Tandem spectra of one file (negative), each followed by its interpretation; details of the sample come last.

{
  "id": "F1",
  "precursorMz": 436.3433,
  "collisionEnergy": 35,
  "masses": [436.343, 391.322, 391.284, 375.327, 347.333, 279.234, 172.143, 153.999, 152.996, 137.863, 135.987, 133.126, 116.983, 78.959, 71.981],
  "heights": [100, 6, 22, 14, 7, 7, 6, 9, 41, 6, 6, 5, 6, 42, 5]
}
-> Ion formula C26H46NO4-; adduct and structure open. This scan alone may not settle the call. Elutes at 655 s.

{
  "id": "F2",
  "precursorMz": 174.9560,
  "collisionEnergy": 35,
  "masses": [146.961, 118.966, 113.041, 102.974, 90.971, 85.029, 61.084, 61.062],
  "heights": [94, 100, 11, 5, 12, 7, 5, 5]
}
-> Reads as calcium adduct ion (CaC3H3O6-). Elutes at 655 s.

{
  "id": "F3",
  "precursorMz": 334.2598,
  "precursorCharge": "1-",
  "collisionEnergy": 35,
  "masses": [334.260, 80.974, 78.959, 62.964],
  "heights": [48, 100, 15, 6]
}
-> C18H38O3P-; most likely C18H39O3P as [M-H]-. No structure assigned. The selected precursor is its M+1 isotope peak. Elutes at 656 s.

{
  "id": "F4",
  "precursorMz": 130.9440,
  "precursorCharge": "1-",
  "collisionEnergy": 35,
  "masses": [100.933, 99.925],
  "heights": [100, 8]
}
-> Reads as inorganic or metal-containing ion. Elutes at 656 s.

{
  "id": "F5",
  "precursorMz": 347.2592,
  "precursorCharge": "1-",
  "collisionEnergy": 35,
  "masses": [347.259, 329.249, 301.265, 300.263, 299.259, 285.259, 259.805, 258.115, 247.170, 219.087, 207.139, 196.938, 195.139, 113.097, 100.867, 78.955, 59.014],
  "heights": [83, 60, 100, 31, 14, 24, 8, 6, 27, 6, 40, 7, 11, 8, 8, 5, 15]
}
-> Ion formula C22H35O3-; adduct and structure open. Elutes at 656 s.
Peak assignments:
- m/z 59.014 C2H3O2-
- m/z 113.097 C7H13O-
- m/z 195.139 C12H19O2-
- m/z 207.139 C13H19O2-
- m/z 247.170 C16H23O2-
- m/z 285.259 C21H33-
- m/z 329.249 C22H33O2-
- m/z 347.259 precursor

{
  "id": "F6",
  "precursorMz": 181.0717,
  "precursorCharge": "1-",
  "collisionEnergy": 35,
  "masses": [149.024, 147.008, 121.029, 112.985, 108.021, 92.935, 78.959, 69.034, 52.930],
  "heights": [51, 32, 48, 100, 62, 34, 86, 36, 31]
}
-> Tentative composition C6H13O6-. Some main peaks are unassigned, so the spectrum may be mixed. Elutes at 657 s.

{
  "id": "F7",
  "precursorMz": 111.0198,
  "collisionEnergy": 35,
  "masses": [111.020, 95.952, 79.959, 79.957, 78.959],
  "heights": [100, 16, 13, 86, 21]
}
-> Reads as inorganic or metal-containing ion. Elutes at 657 s.

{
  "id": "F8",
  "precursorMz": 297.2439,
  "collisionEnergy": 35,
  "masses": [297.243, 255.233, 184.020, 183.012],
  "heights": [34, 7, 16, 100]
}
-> C18H33O3-; most likely C18H34O3 as [M-H]-. No structure assigned. The spectrum may be mixed. Elutes at 658 s.

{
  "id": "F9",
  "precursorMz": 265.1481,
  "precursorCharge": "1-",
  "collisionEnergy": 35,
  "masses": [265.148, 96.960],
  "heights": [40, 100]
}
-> C12H25O4S-; most likely C12H26O4S as [M-H]-. No structure assigned. Class: Organic sulfuric acids and derivatives. Elutes at 658 s.
Peak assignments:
- m/z 96.960 HO4S-
- m/z 265.148 precursor
Chance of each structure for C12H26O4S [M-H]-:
- Dodecyl sulfate, CCCCCCCCCCCCOS(=O)(=O)O 30%
- dodecan-5-yl hydrogen sulfate, CCCCCCCC(CCCC)OS(=O)(=O)O 6%
- dodecan-6-yl hydrogen sulfate, CCCCCCC(CCCCC)OS(=O)(=O)O 6%
- 2-methylundecyl hydrogen sulfate, CCCCCCCCCC(C)COS(=O)(=O)O 5%
- 7-methylundecyl hydrogen sulfate, CCCCC(C)CCCCCCOS(=O)(=O)O 4%
- none of these 49%

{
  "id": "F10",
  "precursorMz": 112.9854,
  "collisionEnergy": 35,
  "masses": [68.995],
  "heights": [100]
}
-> [M-H]- of C2HF3O2, probably Trifluoroacetic acid, O=C(O)C(F)(F)F. Class: Carboxylic acids and derivatives. Elutes at 658 s.
Peak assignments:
- m/z 68.995 CF3-
Chance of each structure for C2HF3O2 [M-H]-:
- Trifluoroacetic acid, O=C(O)C(F)(F)F 81%
- none of these 19%

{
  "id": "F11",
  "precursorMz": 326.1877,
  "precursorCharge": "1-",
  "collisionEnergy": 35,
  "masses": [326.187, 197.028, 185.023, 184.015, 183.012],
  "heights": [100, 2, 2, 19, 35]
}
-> [M-H]- of C18H30O3S; a weak lead is 4-dodecan-6-ylbenzenesulfonic acid, CCCCCCC(CCCCC)c1ccc(S(=O)(=O)O)cc1 or something close to it. Class: Benzene and substituted derivatives. The selected precursor is its M+1 isotope peak. Elutes at 658 s.

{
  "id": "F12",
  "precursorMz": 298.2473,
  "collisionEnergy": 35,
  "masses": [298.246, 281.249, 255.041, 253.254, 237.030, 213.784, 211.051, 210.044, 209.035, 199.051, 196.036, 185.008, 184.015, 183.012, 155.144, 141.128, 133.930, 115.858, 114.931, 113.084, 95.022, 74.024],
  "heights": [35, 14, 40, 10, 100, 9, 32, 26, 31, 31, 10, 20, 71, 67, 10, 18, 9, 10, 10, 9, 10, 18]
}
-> Ion formula C18H33O3-; adduct and structure open. The selected precursor is its M+1 isotope peak. The spectrum may be mixed. Elutes at 659 s.

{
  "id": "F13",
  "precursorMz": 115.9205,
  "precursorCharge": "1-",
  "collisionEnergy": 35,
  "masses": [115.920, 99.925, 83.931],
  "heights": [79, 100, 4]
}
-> Reads as inorganic or metal-containing ion. Elutes at 660 s.

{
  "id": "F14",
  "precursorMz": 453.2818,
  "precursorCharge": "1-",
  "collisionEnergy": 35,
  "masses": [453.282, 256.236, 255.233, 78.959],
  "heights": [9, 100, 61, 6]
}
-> Ion formula C21H43NO7P-; adduct and structure open. The selected precursor is its M+1 isotope peak. Elutes at 660 s.

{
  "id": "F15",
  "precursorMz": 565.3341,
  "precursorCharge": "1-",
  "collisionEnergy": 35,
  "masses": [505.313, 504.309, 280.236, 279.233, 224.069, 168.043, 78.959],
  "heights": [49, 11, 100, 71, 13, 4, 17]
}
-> Ion formula C27H51NO9P-; adduct and structure open. The selected precursor is its M+1 isotope peak. Elutes at 660 s.

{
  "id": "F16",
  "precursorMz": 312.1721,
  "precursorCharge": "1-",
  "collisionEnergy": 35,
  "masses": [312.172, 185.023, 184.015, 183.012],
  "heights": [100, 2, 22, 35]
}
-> C17H27O3S-; most likely C17H28O3S as [M-H]-. No structure assigned. Class: Benzene and substituted derivatives. The selected precursor is its M+1 isotope peak. Elutes at 661 s.

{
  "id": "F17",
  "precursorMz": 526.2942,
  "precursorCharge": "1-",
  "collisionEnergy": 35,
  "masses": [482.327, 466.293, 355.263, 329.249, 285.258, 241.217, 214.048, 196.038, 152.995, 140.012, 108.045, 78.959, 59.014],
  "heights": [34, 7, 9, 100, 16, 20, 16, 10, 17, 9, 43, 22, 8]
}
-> Likely the lipid LPE 22:5 (C27H46NO7P, [M-H]-). The spectrum may be mixed. Elutes at 661 s.
Peak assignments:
- m/z 59.014 C2H3O2-
- m/z 78.959 O3P-
- m/z 108.045 C6H6NO-
- m/z 140.012 C2H7NO4P-
- m/z 152.995 C3H6O5P-
- m/z 196.038 C5H11NO5P-
- m/z 214.048 C5H13NO6P-
- m/z 241.217 C15H29O2-
- m/z 285.258 C21H33-
- m/z 329.249 C22H33O2-
- m/z 355.263 C24H35O2-

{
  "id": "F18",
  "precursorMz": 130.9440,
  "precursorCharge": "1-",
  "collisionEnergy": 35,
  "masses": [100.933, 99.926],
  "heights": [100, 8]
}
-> Reads as inorganic or metal-containing ion. Elutes at 661 s.

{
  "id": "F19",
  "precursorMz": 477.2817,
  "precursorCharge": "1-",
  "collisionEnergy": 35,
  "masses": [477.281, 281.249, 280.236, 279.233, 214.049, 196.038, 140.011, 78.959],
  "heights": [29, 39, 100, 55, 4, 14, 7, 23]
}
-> Ion formula C23H43NO7P-; adduct and structure open. Class: Glycerophospholipids. The selected precursor is its M+1 isotope peak. Elutes at 662 s.

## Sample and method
Organism: Homo sapiens
Acquired on: Thermo Fusion Tribrid Orbitrap
Preparation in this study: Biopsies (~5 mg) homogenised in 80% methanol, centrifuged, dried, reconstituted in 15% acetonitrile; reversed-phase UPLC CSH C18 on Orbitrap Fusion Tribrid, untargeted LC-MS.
Sample: material: colon biopsy; clinical group: ulcerative colitis; treatment: after FMT-AID; factor: Post-FMT; chromatography: Reversed phase; ACQUITY UPLC CSH C18 (100 x 1 mm, 1.7 um)
Project: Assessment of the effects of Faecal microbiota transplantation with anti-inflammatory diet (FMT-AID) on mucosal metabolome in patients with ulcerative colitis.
